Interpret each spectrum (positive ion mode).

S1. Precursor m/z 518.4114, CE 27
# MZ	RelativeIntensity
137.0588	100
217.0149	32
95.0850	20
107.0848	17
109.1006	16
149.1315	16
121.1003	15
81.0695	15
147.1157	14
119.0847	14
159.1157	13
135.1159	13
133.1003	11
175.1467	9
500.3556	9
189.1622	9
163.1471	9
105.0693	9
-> Low-mass fragments fit 163.1471 C12H19+, 159.1157 C12H15+, 149.1315 C11H17+, 147.1157 C11H15+, 135.1159 C10H15+, 133.1003 C10H13+, 121.1003 C9H13+, 119.0847 C9H11+, 109.1006 C8H13+, 107.0848 C8H11+, 105.0693 C8H9+, 95.0850 C7H11+, 81.0695 C6H9+. Candidate ion formulas, none certain: C32H57NO2P+ (96% of fragment height). The spectrum may be mixed. Retention time: 390 s.

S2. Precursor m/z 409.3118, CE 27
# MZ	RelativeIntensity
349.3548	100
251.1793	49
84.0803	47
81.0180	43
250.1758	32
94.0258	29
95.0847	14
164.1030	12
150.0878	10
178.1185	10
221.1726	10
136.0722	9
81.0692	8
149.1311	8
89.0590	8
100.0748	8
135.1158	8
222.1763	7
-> Low-mass fragments fit 149.1311 C11H17+, 135.1158 C10H15+, 100.0748 C5H10NO+, 95.0847 C7H11+, 89.0590 C4H9O2+, 84.0803 C5H10N+, 81.0692 C6H9+. The spectrum may be mixed. Retention time: 390 s.

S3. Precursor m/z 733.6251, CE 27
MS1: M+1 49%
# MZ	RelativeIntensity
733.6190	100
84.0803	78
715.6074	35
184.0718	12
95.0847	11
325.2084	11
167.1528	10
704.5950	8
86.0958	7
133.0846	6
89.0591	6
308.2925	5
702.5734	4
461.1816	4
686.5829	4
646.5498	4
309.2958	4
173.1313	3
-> Low-mass fragments fit 167.1528 C10H19N2+, 95.0847 C7H11+, 89.0591 C4H9O2+, 86.0958 C5H12N+, 84.0803 C5H10N+. Candidate ion formulas, none certain: C48H81N2O3+ (72% of fragment height). Retention time: 366 s.

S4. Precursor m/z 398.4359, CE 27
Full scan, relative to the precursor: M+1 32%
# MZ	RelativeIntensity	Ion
398.4325	100	C26H56NO+ precursor
230.2457	1	C14H32NO+ (C12H24 lost)
149.0223	1
-> Tentative composition C26H56NO+. Retention time: 377 s.

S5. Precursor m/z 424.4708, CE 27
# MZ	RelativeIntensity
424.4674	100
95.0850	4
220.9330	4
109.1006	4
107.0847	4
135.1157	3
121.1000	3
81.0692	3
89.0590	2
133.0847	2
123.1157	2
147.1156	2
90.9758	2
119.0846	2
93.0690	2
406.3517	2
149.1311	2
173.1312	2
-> Low-mass fragments fit 173.1312 C13H17+, 149.1311 C11H17+, 147.1156 C11H15+, 135.1157 C10H15+, 123.1157 C9H15+, 121.1000 C9H13+, 119.0846 C9H11+, 109.1006 C8H13+, 107.0847 C8H11+, 95.0850 C7H11+, 93.0690 C7H9+, 89.0590 C4H9O2+, 81.0692 C6H9+. The spectrum may be mixed. Retention time: 401 s.

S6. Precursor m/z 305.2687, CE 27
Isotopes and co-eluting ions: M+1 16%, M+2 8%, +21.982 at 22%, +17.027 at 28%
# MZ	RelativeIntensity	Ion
89.0592	100
85.1005	13	C6H13+
148.8459	10
148.8669	5
87.0435	5	C4H7O2+
148.8349	5
148.8566	5
90.9760	4
104.1402	3
148.8251	3
101.9701	3
78.0460	3
-> [M+H]+ of C17H36O4; a weak lead is 2-[2-(2-undecoxyethoxy)ethoxy]ethanol, CCCCCCCCCCCOCCOCCOCCO or something close to it. Retention time: 392 s.
Candidates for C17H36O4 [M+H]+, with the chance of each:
2-[2-(2-undecoxyethoxy)ethoxy]ethanol, CCCCCCCCCCCOCCOCCOCCO (35%)
2-[2-[2-(8-methyldecoxy)ethoxy]ethoxy]ethanol, CCC(C)CCCCCCCOCCOCCOCCO (4%)
something else (61%)

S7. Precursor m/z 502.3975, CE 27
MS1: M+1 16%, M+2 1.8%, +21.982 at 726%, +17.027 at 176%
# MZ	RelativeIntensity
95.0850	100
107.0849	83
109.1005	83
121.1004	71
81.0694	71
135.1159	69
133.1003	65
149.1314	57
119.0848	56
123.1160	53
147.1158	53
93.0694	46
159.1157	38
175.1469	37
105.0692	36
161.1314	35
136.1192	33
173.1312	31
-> Ion formula C32H53O4+; adduct and structure open. What was isolated is the M+1 isotope of that ion. Retention time: 360 s.

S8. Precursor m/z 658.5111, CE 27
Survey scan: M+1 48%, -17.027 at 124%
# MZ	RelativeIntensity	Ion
133.0850	100	C6H13O3+
89.0592	81	C4H9O2+
177.1109	36	C8H17O4+
459.2769	18	C20H43O11+ (C13H29N lost)
131.0696	8	C6H11O3+
87.0435	7	C4H7O2+
631.5734	7
175.0947	6	C8H15O4+
642.0080	6
408.4431	5
636.6750	5
517.0098	5
221.1370	5	C10H21O5+
328.8325	5
453.8709	5
354.2325	5
178.0996	5
81.0172	5	CH5O4+
-> C33H72NO11+; most likely C33H68O11 as [M+NH4]+. No structure assigned. Retention time: 378 s.
Candidates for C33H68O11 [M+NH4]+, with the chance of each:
C13-Alcohol-10-ethoxylate, CCCCCCCCCCCCCOCCOCCOCCOCCOCCOCCOCCOCCOCCOCCO (22%)
CCCCCCCCCCCC(C)OCCOCCOCCOCCOCCOCCOCCOCCOCCOCCO (20%)
CC(C)CCCCCCCCCCOCCOCCOCCOCCOCCOCCOCCOCCOCCOCCO (5%)
something else (53%)

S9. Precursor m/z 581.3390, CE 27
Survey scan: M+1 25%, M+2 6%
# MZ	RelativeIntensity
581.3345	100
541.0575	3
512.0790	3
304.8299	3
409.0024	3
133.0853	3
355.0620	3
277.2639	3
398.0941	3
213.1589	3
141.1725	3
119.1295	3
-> Ion formula C29H54KN2O5S+; adduct and structure open. This ion alone may not settle the call. Retention time: 398 s.

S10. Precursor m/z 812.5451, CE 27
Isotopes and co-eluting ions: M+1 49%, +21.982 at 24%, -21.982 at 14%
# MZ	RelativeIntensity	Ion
184.0719	100	C5H15NO4P+
629.4712	6	C32H70O9P+ (C12H9NO lost)
86.0959	4	C5H12N+
812.5342	4	C44H79NO10P+ precursor
753.4652	3
124.9988	1
-> [M+H]+ of C44H78NO10P; a weak lead is CCCCCC=CCC1OC1CCCCCCCC(=O)OC(COC(=O)CCCCCCCCc1oc(CCC)c(C)c1C)COP(=O)([O-])OCC[N+](C)(C)C or something close to it. Retention time: 412 s.

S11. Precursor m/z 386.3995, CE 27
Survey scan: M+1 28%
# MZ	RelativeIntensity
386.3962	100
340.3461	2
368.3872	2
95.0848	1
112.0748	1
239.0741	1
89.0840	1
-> Ion formula C24H52NO2+; adduct and structure open. Retention time: 378 s.

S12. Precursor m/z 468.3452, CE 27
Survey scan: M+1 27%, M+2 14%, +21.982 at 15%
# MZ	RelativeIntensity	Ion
89.0592	100
133.0850	93
283.1728	69
425.3017	44	C21H46O6P+ (C2H5N lost)
133.1006	40	C10H13+
327.3244	35	C21H43O2+ (C2H8NO4P lost)
98.9836	28	H4O4P+
177.1109	28
155.0096	26	C3H8O5P+
75.0436	23	C3H7O2+
149.0947	20	C10H13O+
173.0206	18	C3H10O6P+
134.1040	15
85.1007	13	C6H13+
91.9746	13
440.4683	13
368.3514	12	C23H46NO2+ (H5O4P lost)
188.1272	12	C9H18NO3+
-> Tentatively the lipid LPE O-18:0 (C23H50NO6P, [M+H]+). This scan alone may not settle the call. Retention time: 381 s.

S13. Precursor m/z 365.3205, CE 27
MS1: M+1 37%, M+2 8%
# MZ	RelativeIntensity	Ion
365.3175	100	C27H41+ precursor
95.0849	44	C7H11+
149.1315	33	C11H17+
161.1316	26	C12H17+
81.0695	24	C6H9+
121.1005	24	C9H13+
203.0518	23
147.1163	23	C11H15+
159.1161	23	C12H15+
173.1317	22	C13H17+ (C14H24 lost)
135.1161	21	C10H15+
109.1007	20	C8H13+
175.1471	19	C13H19+ (C14H22 lost)
347.2935	18
215.1785	18	C16H23+ (C11H18 lost)
145.1003	18	C11H13+
107.0851	17	C8H11+
255.2097	17	C19H27+ (C8H14 lost)
-> Tentative composition C27H41+. Retention time: 359 s.

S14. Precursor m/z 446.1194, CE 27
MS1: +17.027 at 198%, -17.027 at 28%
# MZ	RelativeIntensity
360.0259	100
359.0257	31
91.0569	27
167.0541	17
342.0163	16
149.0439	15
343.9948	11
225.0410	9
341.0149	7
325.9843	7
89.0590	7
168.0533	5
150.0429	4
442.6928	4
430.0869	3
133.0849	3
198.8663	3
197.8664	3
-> Low-mass fragments fit 149.0439 C5H9O5+, 89.0590 C4H9O2+. Retention time: 399 s.

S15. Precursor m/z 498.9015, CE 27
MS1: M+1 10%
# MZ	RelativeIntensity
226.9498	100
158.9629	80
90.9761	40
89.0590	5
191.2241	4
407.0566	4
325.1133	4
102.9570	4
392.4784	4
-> Probably not a sample metabolite as such: salt cluster ion, C7H3O10F6Na6+. Retention time: 403 s.

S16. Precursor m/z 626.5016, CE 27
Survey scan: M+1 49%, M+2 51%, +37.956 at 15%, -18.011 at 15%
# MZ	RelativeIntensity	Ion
277.2143	100	C18H29O2+
279.2306	95	C18H31O2+
591.4584	59	C36H63O6+ (H2O + NH3 lost)
95.0850	46	C7H11+
125.0951	42	C8H13O+
189.1109	38	C9H17O4+
295.2254	37	C18H31O3+
278.2177	36
81.0693	33	C6H9+
151.1105	33	C10H15O+
573.4455	32
293.2086	29	C18H29O3+
211.1313	28	C12H19O3+
135.1158	28	C10H15+
99.0797	28	C6H11O+
528.3867	26	C29H54NO7+ (C7H14 lost)
149.1311	24	C11H17+
123.1159	23	C9H15+
-> Tentative composition C36H68NO7+. Retention time: 368 s.

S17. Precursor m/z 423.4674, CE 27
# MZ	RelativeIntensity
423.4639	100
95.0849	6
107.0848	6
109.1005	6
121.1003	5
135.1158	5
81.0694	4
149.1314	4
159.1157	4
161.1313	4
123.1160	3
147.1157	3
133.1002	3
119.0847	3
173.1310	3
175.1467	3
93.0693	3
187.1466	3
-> Low-mass fragments fit 173.1310 C13H17+, 161.1313 C12H17+, 159.1157 C12H15+, 149.1314 C11H17+, 147.1157 C11H15+, 135.1158 C10H15+, 133.1002 C10H13+, 123.1160 C9H15+, 121.1003 C9H13+, 119.0847 C9H11+, 109.1005 C8H13+, 107.0848 C8H11+, 95.0849 C7H11+, 93.0693 C7H9+, 81.0694 C6H9+. Candidate ion formulas, none certain: C28H59N2+ (96% of fragment height). The spectrum may be mixed. Retention time: 399 s.

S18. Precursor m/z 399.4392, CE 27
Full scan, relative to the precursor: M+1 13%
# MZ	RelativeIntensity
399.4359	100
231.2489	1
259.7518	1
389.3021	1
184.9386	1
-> Tentative composition C26H56NO+. What was isolated is the M+1 isotope of that ion. Retention time: 385 s.

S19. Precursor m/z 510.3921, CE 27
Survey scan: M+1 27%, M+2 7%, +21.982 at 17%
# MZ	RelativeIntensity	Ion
104.1063	100	C5H14NO+
510.3880	43	C26H57NO6P+ precursor
449.2374	14
184.0721	10	C5H15NO4P+
167.9783	6
338.3385	4
86.0957	3
124.9988	2
87.0434	1
294.2002	1
228.7430	1
260.9678	1
406.3473	1
216.7623	1
385.4181	1
401.3757	1
462.5253	1
113.9696	1
-> Tentatively the lipid LPC O-18:0 (C26H56NO6P, [M+H]+). Retention time: 372 s.

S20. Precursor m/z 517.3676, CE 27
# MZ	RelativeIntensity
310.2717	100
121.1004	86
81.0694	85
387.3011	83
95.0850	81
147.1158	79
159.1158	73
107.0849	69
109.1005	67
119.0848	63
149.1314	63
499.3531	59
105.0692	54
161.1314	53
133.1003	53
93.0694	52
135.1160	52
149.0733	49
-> Precursor loses H2O to 499.3531. Candidate ion formulas, none certain: C27H53N2O5S+ (100% of fragment height). If right, neutral C27H52N2O5S, [M+H]+. If C27H53N2O5S+: peaks explained: 499.3531 C27H51N2O4S+, 387.3011 C21H43N2O2S+, 310.2717 C19H36NO2+, 161.1314 C12H17+, 159.1158 C12H15+, 149.1314 C11H17+, 149.0733 C5H13N2OS+, 147.1158 C11H15+, 135.1160 C10H15+, 133.1003 C10H13+, 121.1004 C9H13+, 119.0848 C9H11+, 109.1005 C8H13+, 107.0849 C8H11+, 105.0692 C8H9+, 95.0850 C7H11+, 93.0694 C7H9+, 81.0694 C6H9+. The spectrum may be mixed. Retention time: 386 s.

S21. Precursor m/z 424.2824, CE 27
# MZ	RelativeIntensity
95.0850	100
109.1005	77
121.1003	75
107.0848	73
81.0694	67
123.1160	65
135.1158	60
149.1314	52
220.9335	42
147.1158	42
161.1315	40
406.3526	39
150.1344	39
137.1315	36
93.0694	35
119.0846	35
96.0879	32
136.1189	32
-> Candidate ion formulas, none certain: C20H43NO6P+ (78% of fragment height). If right, neutral C20H42NO6P, [M+H]+. If C20H43NO6P+: main product ions: 161.1315 C12H17+, 149.1314 C11H17+, 147.1158 C11H15+, 137.1315 C10H17+, 135.1158 C10H15+, 123.1160 C9H15+, 121.1003 C9H13+, 119.0846 C9H11+, 109.1005 C8H13+, 107.0848 C8H11+, 95.0850 C7H11+, 93.0694 C7H9+, 81.0694 C6H9+. The spectrum may be mixed. Retention time: 395 s.

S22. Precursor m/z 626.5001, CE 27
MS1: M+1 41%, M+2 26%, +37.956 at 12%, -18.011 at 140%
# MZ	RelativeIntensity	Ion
279.2298	100	C18H31O2+
277.2143	65	C18H29O2+
81.0695	54	C6H9+
591.4580	52	C36H63O6+ (H2O + NH3 lost)
293.2089	49	C18H29O3+
95.0850	46	C7H11+
125.0951	45	C8H13O+
419.3496	45	C27H47O3+
189.1108	44	C9H17O4+
573.4467	40	C36H61O5+ (2 H2O + NH3 lost)
109.1003	37	C8H13+
151.1106	30	C10H15O+
161.1314	29	C12H17+
245.2247	29	C18H29+
97.1004	28	C7H13+
403.3554	28	C27H47O2+
121.1003	27	C9H13+
133.1001	26	C10H13+
-> Tentative composition C36H68NO7+. Retention time: 414 s.

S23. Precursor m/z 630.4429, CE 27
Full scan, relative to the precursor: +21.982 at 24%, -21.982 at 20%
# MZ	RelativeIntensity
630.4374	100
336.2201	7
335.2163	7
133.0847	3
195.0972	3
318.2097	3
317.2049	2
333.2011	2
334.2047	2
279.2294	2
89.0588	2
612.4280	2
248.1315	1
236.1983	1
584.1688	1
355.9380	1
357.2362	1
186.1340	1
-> Tentative composition C36H62NaO7+. What was isolated is the M+1 isotope of that ion. Retention time: 374 s.

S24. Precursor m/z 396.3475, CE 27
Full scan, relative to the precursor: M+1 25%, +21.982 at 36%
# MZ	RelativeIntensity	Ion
132.1010	100	C6H14NO2+
86.0959	93	C5H12N+
121.1001	3
95.0851	3
350.3386	2
396.3431	2	C24H46NO3+ precursor
328.8319	2
135.1158	2
109.1003	2
79.1094	1
83.0848	1
81.0693	1
107.0848	1
97.1005	1
84.8711	1
272.8922	1
114.0162	1
-> C24H46NO3+; most likely C24H45NO3 as [M+H]+. No structure assigned. Retention time: 415 s.

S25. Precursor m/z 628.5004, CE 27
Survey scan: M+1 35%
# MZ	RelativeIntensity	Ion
133.0851	100	C6H13O3+
89.0592	77	C4H9O2+
177.1112	26	C8H17O4+
415.2509	22	C18H39O10+
288.9201	18
277.2129	14
295.2248	11	C18H31O3+
279.2301	11	C18H31O2+
97.1004	8	C7H13+
95.0851	8	C7H11+
109.1004	8	C8H13+
195.1364	7	C12H19O2+
220.9323	7
263.2348	6	C18H31O+
83.0848	6	C6H11+
473.1038	6
406.4221	6
592.2998	6
-> [M+NH4]+ of C32H66O10; a weak lead is CCCCCCCCCCCCCCOCCOCCOCCOCCOCCOCCOCCOCCOCCO or something close to it. Retention time: 408 s.
Candidates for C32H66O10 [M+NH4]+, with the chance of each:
CCCCCCCCCCCCCCOCCOCCOCCOCCOCCOCCOCCOCCOCCO (61%)
something else (39%)

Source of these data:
Organism: Helicoverpa armigera
Mass spectrometer: Thermo Fusion Tribrid Orbitrap
Study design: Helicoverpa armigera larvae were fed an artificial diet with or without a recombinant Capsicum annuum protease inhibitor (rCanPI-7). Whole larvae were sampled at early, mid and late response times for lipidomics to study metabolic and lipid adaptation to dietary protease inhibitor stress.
Sample metadata: medium: artificial diet; time: late response (48 h); treatment: artificial diet (control); material: whole larvae; method: positive mode
Study: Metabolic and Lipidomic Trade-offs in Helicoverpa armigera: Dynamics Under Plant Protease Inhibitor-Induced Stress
